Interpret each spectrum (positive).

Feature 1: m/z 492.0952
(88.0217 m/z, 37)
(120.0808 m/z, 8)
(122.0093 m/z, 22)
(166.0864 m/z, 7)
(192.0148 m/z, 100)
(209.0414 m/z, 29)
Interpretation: By mass alone: 120.0808 C8H10N+. tR 34 s.

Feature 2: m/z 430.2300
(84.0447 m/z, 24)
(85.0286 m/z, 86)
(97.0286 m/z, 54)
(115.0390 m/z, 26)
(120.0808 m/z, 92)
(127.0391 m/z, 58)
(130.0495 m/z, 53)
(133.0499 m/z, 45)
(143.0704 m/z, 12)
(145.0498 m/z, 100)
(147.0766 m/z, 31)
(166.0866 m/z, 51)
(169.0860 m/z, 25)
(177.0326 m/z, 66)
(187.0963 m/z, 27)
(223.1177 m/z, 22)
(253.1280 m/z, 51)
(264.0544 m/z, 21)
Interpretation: Ion formula probably C17H36NO11+. A better scan would help confirm this. (p = 0.77). tR 34 s.
Fragment ions: 253.1280 C10H21O7+; 223.1177 C9H19O6+; 187.0963 C9H15O4+; 169.0860 C9H13O3+; 166.0866 C9H12NO2+; 145.0498 C6H9O4+; 143.0704 C7H11O3+; 133.0499 C5H9O4+; 127.0391 C6H7O3+; 115.0390 C5H7O3+; 97.0286 C5H5O2+; 85.0286 C4H5O2+

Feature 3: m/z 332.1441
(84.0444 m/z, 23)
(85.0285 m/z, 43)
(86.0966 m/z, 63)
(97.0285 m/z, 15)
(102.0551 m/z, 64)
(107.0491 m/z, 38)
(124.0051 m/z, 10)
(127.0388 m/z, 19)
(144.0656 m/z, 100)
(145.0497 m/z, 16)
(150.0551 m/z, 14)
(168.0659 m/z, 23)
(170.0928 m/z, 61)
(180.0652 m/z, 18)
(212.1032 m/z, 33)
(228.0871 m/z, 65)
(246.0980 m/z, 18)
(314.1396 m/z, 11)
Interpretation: By mass alone: 168.0659 C8H10NO3+, 144.0656 C6H10NO3+, 107.0491 C7H7O+, 102.0551 C4H8NO2+, 97.0285 C5H5O2+, 86.0966 C5H12N+, 85.0285 C4H5O2+, 84.0444 C4H6NO+. tR 46 s.

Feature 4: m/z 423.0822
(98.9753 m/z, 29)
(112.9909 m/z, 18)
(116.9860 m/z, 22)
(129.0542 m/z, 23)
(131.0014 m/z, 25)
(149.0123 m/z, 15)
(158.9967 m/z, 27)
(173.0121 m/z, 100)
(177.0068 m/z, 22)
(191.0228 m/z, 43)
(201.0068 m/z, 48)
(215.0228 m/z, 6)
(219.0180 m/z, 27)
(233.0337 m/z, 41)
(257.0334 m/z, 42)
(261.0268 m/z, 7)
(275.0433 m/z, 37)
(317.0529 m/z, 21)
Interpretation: Likely metal adduct ion. (p = 0.66). tR 50 s.

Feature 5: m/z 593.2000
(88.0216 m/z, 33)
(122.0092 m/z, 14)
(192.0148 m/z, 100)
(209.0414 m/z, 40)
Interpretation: Candidate ion formulas, none certain: C28H37N2O8S2+ (score 0.09, explains 100%). tR 34 s.

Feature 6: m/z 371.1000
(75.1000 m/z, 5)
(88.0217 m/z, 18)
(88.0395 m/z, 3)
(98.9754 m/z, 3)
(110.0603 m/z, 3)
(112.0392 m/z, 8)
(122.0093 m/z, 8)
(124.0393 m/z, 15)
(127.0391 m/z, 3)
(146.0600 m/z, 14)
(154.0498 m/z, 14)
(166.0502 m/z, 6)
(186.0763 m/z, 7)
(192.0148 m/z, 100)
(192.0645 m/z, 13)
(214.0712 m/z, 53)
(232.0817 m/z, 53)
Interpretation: By mass alone: 154.0498 C7H8NO3+, 124.0393 C6H6NO2+, 112.0392 C5H6NO2+. tR 45 s.

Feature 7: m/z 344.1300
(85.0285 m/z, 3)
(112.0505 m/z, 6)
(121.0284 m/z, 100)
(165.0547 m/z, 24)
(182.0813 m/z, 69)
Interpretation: Candidate ion formulas, none certain: C19H19FNO4+ (score 0.38, explains 89%); C22H18NO3+ (score 0.12, explains 89%). By mass alone: 112.0505 C4H6N3O+. tR 35 s.

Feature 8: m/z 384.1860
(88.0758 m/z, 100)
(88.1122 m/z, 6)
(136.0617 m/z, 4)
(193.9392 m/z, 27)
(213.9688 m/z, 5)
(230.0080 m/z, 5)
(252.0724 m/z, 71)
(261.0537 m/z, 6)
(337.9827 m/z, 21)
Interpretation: By mass alone: 88.1122 C5H14N+, 88.0758 C4H10NO+. tR 43 s.

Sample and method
Species: Cucumis melo
Mass spectrometer: Q Exactive
Study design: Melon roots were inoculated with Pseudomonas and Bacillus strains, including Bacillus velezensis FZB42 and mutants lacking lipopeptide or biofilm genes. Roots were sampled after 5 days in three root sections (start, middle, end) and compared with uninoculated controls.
This injection: material: root, start section; time: 5 days; treatment: Bacillus subtilis 3610
Project: bacterized roots
Tags: Bacterized melon roots
